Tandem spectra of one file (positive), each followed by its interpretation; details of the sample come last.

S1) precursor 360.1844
strong (>30%): 70.0653 [C4H8N+] 84.0809 [C5H10N+] 85.0285 [C4H5O2+] 221.1537 [C14H21O2+] 342.1732 [C17H28NO4S+ (loss of H2O)]
medium (5-30%): 86.0965 [C5H12N+] 109.0646 [C7H9O+] 113.0960 [C7H13O+] 129.1022 230.1210 [C11H20NO2S+]
Result: Ion formula probably C17H30NO5S+. It comes off at 228 s.

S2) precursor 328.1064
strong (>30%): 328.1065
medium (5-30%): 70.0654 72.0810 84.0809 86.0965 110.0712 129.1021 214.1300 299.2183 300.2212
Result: Small ions: 129.1021 C6H13N2O+, 110.0712 C5H8N3+, 86.0965 C5H12N+, 84.0809 C5H10N+, 72.0810 C4H10N+, 70.0654 C4H8N+. Often a marker: 110.0712 (histidine immonium), 86.0965 (leucine or isoleucine immonium), 84.0809 (lysine or pipecolate immonium); isomers are possible. No formula scored well. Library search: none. It comes off at 149 s.

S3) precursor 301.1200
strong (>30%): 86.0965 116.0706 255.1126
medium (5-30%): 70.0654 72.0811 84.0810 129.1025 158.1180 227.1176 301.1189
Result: Small ions: 129.1025 C6H13N2O+, 116.0706 C5H10NO2+, 86.0965 C5H12N+, 84.0810 C5H10N+, 72.0811 C4H10N+, 70.0654 C4H8N+. Often a marker: 86.0965 (leucine or isoleucine immonium), 84.0810 (lysine or pipecolate immonium), 70.0654 (proline immonium); isomers are possible. No formula scored well. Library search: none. It comes off at 180 s.

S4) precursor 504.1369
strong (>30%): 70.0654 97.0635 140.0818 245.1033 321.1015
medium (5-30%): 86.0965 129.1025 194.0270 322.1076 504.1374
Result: Small ions: 140.0818 C6H10N3O+, 129.1025 C6H13N2O+, 86.0965 C5H12N+, 70.0654 C4H8N+. Often a marker: 86.0965 (leucine or isoleucine immonium), 70.0654 (proline immonium); isomers are possible. Candidate ion formulas, none certain: C22H26N5O5S2+ (score 0.20, explains 100%). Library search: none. It comes off at 145 s.

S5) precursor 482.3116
strong (>30%): 70.0654 [C4H8N+] 72.0810 [C4H10N+] 84.0809 [C5H10N+] 86.0966 [C5H12N+] 129.1023 209.1328 [C16H17+] 317.2278 335.2367 [C24H31O+] 347.1220 410.2664 [C23H38O6+•]
Result: C26H44NO7+; most likely C26H43NO7 as [M+H]+. No structure assigned. It comes off at 231 s.
Possible structures for C26H43NO7 [M+H]+ (probability): CC(CCC(=O)NCC(=O)O)C1CCC2C3C(O)C(O)C4CC(O)CCC4(C)C3CC(O)C12C (in silico) 0.07; CC(CCC(=O)NCC(=O)O)C1CCC2C3C(O)CC4C(O)C(O)CCC4(C)C3CC(O)C12C 0.06; CC(CCC(=O)NCC(=O)O)C1CCC2C3C(O)CC4CC(O)CC(O)C4(C)C3CC(O)C12C (in silico) 0.03; not listed 0.84

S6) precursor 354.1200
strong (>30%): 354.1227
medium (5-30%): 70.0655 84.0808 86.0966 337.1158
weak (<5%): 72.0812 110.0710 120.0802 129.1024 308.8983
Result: Small ions: 129.1024 C6H13N2O+, 110.0710 C5H8N3+, 86.0966 C5H12N+, 84.0808 C5H10N+, 72.0812 C4H10N+, 70.0655 C4H8N+. Often a marker: 86.0966 (leucine or isoleucine immonium), 84.0808 (lysine or pipecolate immonium), 70.0655 (proline immonium); isomers are possible. No formula scored well. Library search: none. It comes off at 223 s.

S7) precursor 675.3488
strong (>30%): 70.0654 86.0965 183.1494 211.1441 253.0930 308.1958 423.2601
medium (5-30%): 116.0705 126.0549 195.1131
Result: Small ions: 126.0549 C6H8NO2+, 116.0705 C5H10NO2+, 86.0965 C5H12N+, 70.0654 C4H8N+. Often a marker: 86.0965 (leucine or isoleucine immonium), 70.0654 (proline immonium); isomers are possible. No formula scored well. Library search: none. It comes off at 152 s.

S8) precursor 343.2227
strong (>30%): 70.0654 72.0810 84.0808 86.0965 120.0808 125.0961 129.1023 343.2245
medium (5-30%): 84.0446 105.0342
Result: Candidate ion formulas, none certain: C17H31N2O5+ (score 0.59, explains 84%). If C17H31N2O5+: assigned ions: 129.1023 C6H13N2O+, 125.0961 C8H13O+, 120.0808 C8H10N+, 105.0342 C7H5O+, 86.0965 C5H12N+, 84.0808 C5H10N+, 84.0446 C4H6NO+, 72.0810 C4H10N+, 70.0654 C4H8N+. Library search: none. It comes off at 206 s.

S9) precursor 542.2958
strong (>30%): 70.0655 72.0812 86.0966 89.0598 [C4H9O2+] 110.0715 120.0809 133.0860 [C6H13O3+] 301.2165 [C20H29O2+] 313.2151 331.2265 [C21H31O3+]
Result: The ion is C27H44NO10+. A better scan would help confirm this. It comes off at 227 s.

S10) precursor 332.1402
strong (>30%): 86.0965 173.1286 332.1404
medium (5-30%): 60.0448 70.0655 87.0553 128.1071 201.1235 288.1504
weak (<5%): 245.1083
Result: C17H19FN3O3+; most likely C17H18FN3O3 as [M+H]+. No structure assigned. It comes off at 153 s.

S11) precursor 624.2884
strong (>30%): 70.0655 [C4H8N+] 74.0603 [C3H8NO+] 102.0549 [C4H8NO2+] 183.1131 [C9H15N2O2+] 201.1233 [C9H17N2O3+] 203.1028 [C8H15N2O4+] 231.0970 [C9H15N2O5+]
medium (5-30%): 72.0811 [C4H10N+] 166.0870 [C9H12NO2+] 312.1545 [C14H22N3O5+]
Result: C28H42N5O11+; most likely C28H41N5O11 as [M+H]+. No structure assigned. It comes off at 158 s.
Possible structures for C28H41N5O11 [M+H]+ (probability): CC(C)C(NC(=O)C(CCC(=O)O)NC(=O)C(CCC(=O)O)NC(=O)C(N)C(C)O)C(=O)NC(Cc1ccccc1)C(=O)O (in silico) 0.06; CC(C)C(NC(=O)C(CCC(=O)O)NC(=O)C(NC(=O)CCC(N)C(=O)O)C(C)O)C(=O)NC(Cc1ccccc1)C(=O)O (in silico) 0.03; CC(C)C(NC(=O)C(NC(=O)C(CCC(=O)O)NC(=O)C(N)CCC(=O)O)C(C)O)C(=O)NC(Cc1ccccc1)C(=O)O (in silico) 0.03; not listed 0.88

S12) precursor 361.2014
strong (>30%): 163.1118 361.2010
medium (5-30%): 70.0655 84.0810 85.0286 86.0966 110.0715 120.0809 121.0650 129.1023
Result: Small ions: 163.1118 C11H15O+, 129.1023 C6H13N2O+, 121.0650 C8H9O+, 120.0809 C8H10N+, 110.0715 C5H8N3+, 86.0966 C5H12N+, 85.0286 C4H5O2+, 84.0810 C5H10N+, 70.0655 C4H8N+. Often a marker: 120.0809 (phenylalanine immonium), 110.0715 (histidine immonium), 86.0966 (leucine or isoleucine immonium); isomers are possible. Candidate ion formulas, none certain: C14H29N6O3S+ (score 0.15, explains 90%). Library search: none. It comes off at 233 s.

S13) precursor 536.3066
strong (>30%): 70.0654 [C4H8N+] 86.0965 [C5H12N+] 120.0808 [C8H10N+] 159.0766 [C6H11N2O3+] 233.1648 [C14H21N2O+] 261.1596 [C15H21N2O2+]
medium (5-30%): 72.0810 [C4H10N+] 84.0809 [C5H10N+] 129.1024 [C6H13N2O+] 205.1180 [C8H17N2O4+]
Result: C26H42N5O7+; most likely C26H41N5O7 as [M+H]+. No structure assigned. Likely class: Carboxylic acids and derivatives. It comes off at 179 s.

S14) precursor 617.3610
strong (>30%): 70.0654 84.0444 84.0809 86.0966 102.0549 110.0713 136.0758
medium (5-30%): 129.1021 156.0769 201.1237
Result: Small ions: 156.0769 C6H10N3O2+, 136.0758 C8H10NO+, 129.1021 C6H13N2O+, 110.0713 C5H8N3+, 102.0549 C4H8NO2+, 86.0966 C5H12N+, 84.0809 C5H10N+, 84.0444 C4H6NO+, 70.0654 C4H8N+. Often a marker: 136.0758 (tyrosine immonium), 110.0713 (histidine immonium), 86.0966 (leucine or isoleucine immonium); isomers are possible. No formula scored well. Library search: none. It comes off at 151 s.

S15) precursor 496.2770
strong (>30%): 70.0654 [C4H8N+] 84.0809 [C5H10N+] 86.0966 [C5H12N+] 120.0807 [C8H10N+]
medium (5-30%): 72.0811 [C4H10N+] 110.0712 [C5H8N3+] 129.1020 [C6H13N2O+] 136.0760 [C8H10NO+] 155.0819 [C7H11N2O2+] 215.1395 [C10H19N2O3+]
Result: C23H38N5O7+; most likely C23H37N5O7 as [M+H]+. No structure assigned. Likely class: Polypeptides. A better scan would help confirm this. It comes off at 187 s.

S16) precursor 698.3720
strong (>30%): 70.0654 [C4H8N+] 127.0866 [C6H11N2O+] 155.0815 [C7H11N2O2+] 252.1342 [C12H18N3O3+]
medium (5-30%): 72.0810 [C4H10N+] 169.1336 [C9H17N2O+] 323.2075 351.2029 [C17H27N4O4+] 438.2346
weak (<5%): 224.1396 [C11H18N3O2+]
Result: C31H52N7O11+; most likely C31H51N7O11 as [M+H]+. No structure assigned. Likely class: Polypeptides. It comes off at 167 s.
Possible structures for C31H51N7O11 [M+H]+ (probability): CCC(C)C(NC(=O)C(CCC(=O)O)NC(=O)C(CO)NC(=O)C(NC(=O)C1CCCN1C(=O)C1CCCN1C(=O)CN)C(C)C)C(=O)O (in silico) 0.07; CC(C)CC(NC(=O)C(CCC(=O)O)NC(=O)C(CO)NC(=O)C(NC(=O)C1CCCN1C(=O)C1CCCN1C(=O)CN)C(C)C)C(=O)O (in silico) 0.06; not listed 0.87

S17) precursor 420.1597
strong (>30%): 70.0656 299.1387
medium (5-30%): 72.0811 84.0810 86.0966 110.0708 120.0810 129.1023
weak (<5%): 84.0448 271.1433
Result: Small ions: 129.1023 C6H13N2O+, 120.0810 C8H10N+, 110.0708 C5H8N3+, 86.0966 C5H12N+, 84.0810 C5H10N+, 72.0811 C4H10N+, 70.0656 C4H8N+. Often a marker: 86.0966 (leucine or isoleucine immonium), 84.0810 (lysine or pipecolate immonium), 70.0656 (proline immonium); isomers are possible. No formula scored well. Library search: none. It comes off at 227 s.

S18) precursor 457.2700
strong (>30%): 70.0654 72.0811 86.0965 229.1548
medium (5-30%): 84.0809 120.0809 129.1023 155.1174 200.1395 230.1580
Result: Small ions: 129.1023 C6H13N2O+, 120.0809 C8H10N+, 86.0965 C5H12N+, 84.0809 C5H10N+, 72.0811 C4H10N+, 70.0654 C4H8N+. Often a marker: 86.0965 (leucine or isoleucine immonium), 70.0654 (proline immonium); isomers are possible. No formula scored well. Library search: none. It comes off at 177 s.

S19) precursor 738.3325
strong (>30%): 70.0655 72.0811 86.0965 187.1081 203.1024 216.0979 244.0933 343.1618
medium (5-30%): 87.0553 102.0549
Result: Small ions: 102.0549 C4H8NO2+, 87.0553 C3H7N2O+, 86.0965 C5H12N+, 72.0811 C4H10N+, 70.0655 C4H8N+. Often a marker: 86.0965 (leucine or isoleucine immonium), 70.0655 (proline immonium); isomers are possible. No formula scored well. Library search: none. It comes off at 164 s.

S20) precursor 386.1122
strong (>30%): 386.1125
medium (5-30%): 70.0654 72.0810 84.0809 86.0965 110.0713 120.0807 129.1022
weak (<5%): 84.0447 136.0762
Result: Small ions: 136.0762 C8H10NO+, 129.1022 C6H13N2O+, 120.0807 C8H10N+, 110.0713 C5H8N3+, 86.0965 C5H12N+, 84.0809 C5H10N+, 84.0447 C4H6NO+, 72.0810 C4H10N+, 70.0654 C4H8N+. Often a marker: 120.0807 (phenylalanine immonium), 110.0713 (histidine immonium), 86.0965 (leucine or isoleucine immonium); isomers are possible. Candidate ion formulas, none certain: C14H20N5O6S+ (score 0.12, explains 82%). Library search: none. It comes off at 194 s.

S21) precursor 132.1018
strong (>30%): 86.0965 [C5H12N+ (loss of CH2O2)]
medium (5-30%): 88.0232 99.0033 122.0192
weak (<5%): 69.0702 87.0998
Result: Tentatively Leucine, CC(C)CC(N)C(=O)O or a related isomer (C6H13NO2, [M+H]+). Likely class: Carboxylic acids and derivatives. It comes off at 216 s.
Possible structures for C6H13NO2 [M+H]+ (probability): Leucine, CC(C)CC(N)C(=O)O 0.50; Isoleucine, CCC(C)C(N)C(=O)O 0.08; Norleucine, CCCCC(N)C(=O)O 0.03; not listed 0.39

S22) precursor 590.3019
strong (>30%): 70.0654 [C4H8N+] 86.0965 [C5H12N+] 129.1022 [C6H13N2O+] 173.1285 [C8H17N2O2+] 201.1231 [C9H17N2O3+] 215.1393 [C10H19N2O3+]
medium (5-30%): 84.0443 [C4H6NO+] 84.0809 [C5H10N+] 120.0807 [C8H10N+] 197.1286 [C10H17N2O2+]
Result: Ion formula probably C25H44N5O11+. Another ion of the same compound would help confirm this. It comes off at 163 s.

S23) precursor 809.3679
strong (>30%): 72.0811 [C4H10N+] 102.0551 [C4H8NO2+] 120.0808 [C8H10N+] 216.0980 [C8H14N3O4+] 226.0819 [C9H12N3O4+] 231.0961 237.1233 [C12H17N2O3+] 244.0927 [C9H14N3O5+] 343.1611
medium (5-30%): 70.0655 [C4H8N+]
Result: Ion formula probably C38H54N6NaO12+. Another ion of the same compound would help confirm this. It comes off at 167 s.

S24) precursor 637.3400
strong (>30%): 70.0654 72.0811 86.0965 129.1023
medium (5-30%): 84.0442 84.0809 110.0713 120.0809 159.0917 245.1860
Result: Small ions: 159.0917 C10H11N2+, 129.1023 C6H13N2O+, 120.0809 C8H10N+, 110.0713 C5H8N3+, 86.0965 C5H12N+, 84.0809 C5H10N+, 84.0442 C4H6NO+, 72.0811 C4H10N+, 70.0654 C4H8N+. Often a marker: 159.0917 (tryptophan immonium), 120.0809 (phenylalanine immonium), 86.0965 (leucine or isoleucine immonium); isomers are possible. Candidate ion formulas, none certain: C26H49N6O12+ (score 0.44, explains 85%). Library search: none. It comes off at 214 s.

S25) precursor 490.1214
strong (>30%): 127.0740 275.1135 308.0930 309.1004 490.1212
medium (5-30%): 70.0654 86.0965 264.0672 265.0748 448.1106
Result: Precursor loses C2H2O to 448.1106. Small ions: 86.0965 C5H12N+, 70.0654 C4H8N+. Often a marker: 70.0654 (proline immonium); isomers are possible. No formula scored well. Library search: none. It comes off at 156 s.

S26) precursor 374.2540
strong (>30%): 70.0654 [C4H8N+] 72.0809 [C4H10N+] 84.0808 [C5H10N+] 85.0284 [C4H5O2+] 86.0965 [C5H12N+] 120.0808 [C8H10N+] 129.1024 135.1167 [C10H15+] 332.1404 374.2551 [C19H36NO6+ (precursor)]
Result: C19H36NO6+; most likely C19H35NO6 as [M+H]+. No structure assigned. Likely class: Fatty Acyls. A better scan would help confirm this. It comes off at 207 s.

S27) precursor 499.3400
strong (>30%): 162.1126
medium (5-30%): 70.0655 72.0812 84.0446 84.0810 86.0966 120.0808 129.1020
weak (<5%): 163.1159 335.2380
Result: Small ions: 162.1126 C7H16NO3+, 129.1020 C6H13N2O+, 120.0808 C8H10N+, 86.0966 C5H12N+, 84.0810 C5H10N+, 84.0446 C4H6NO+, 72.0812 C4H10N+, 70.0655 C4H8N+. Often a marker: 86.0966 (leucine or isoleucine immonium), 70.0655 (proline immonium); isomers are possible. No formula scored well. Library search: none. It comes off at 231 s.

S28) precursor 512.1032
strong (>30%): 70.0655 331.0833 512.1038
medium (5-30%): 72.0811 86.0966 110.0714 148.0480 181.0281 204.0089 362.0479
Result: Small ions: 110.0714 C5H8N3+, 86.0966 C5H12N+, 72.0811 C4H10N+, 70.0655 C4H8N+. Often a marker: 110.0714 (histidine immonium), 86.0966 (leucine or isoleucine immonium), 70.0655 (proline immonium); isomers are possible. Candidate ion formulas, none certain: C21H23N5NaO5S2+ (score 0.15, explains 100%). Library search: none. It comes off at 157 s.

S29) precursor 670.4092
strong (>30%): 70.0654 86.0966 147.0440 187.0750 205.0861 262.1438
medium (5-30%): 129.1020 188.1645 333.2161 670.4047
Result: Small ions: 129.1020 C6H13N2O+, 86.0966 C5H12N+, 70.0654 C4H8N+. Often a marker: 86.0966 (leucine or isoleucine immonium), 70.0654 (proline immonium); isomers are possible. No formula scored well. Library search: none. It comes off at 219 s.

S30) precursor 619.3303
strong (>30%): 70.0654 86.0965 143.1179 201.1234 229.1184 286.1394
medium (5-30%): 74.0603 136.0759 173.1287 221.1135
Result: Small ions: 173.1287 C8H17N2O2+, 143.1179 C7H15N2O+, 136.0759 C8H10NO+, 86.0965 C5H12N+, 74.0603 C3H8NO+, 70.0654 C4H8N+. Often a marker: 86.0965 (leucine or isoleucine immonium), 70.0654 (proline immonium); isomers are possible. No formula scored well. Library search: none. It comes off at 163 s.

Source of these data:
Sample origin: Homo sapiens
Instrument: Q Exactive
Preparation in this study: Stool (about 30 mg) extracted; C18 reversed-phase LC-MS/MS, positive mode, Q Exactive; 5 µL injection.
Study design: Human stool samples from people with inflammatory bowel disease were analysed by untargeted LC-MS/MS in positive mode. The set includes solvent blanks, washes, standard mixes and a QC.
Material: feces
Clinical group: inflammatory bowel disease
Method: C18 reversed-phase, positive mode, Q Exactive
Project: SEED - Hyperbaric
